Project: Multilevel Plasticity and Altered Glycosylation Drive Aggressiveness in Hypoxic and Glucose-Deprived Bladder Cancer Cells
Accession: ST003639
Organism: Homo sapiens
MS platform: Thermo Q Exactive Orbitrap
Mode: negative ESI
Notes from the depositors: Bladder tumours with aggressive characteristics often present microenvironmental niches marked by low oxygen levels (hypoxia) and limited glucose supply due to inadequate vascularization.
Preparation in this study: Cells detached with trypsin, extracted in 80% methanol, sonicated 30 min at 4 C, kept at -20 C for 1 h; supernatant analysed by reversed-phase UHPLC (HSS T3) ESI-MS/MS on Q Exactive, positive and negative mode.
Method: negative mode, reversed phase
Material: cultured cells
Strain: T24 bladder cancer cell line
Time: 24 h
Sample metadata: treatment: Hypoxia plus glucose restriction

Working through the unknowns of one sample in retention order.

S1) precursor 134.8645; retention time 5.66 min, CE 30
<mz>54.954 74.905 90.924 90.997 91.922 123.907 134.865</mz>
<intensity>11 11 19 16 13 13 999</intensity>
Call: Reads as inorganic or metal-containing ion. Confidence 0.65.

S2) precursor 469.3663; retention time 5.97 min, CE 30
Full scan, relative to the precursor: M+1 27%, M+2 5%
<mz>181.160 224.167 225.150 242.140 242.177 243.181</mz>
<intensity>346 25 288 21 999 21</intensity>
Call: Tentative formulas, best first: C26H49N2O5- (87% of fragment height).

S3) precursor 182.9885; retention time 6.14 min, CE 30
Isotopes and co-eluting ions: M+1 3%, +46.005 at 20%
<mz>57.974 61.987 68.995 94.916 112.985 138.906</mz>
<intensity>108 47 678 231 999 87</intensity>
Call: Reads as inorganic or metal-containing ion. This scan alone may not settle the call. Confidence 0.78.
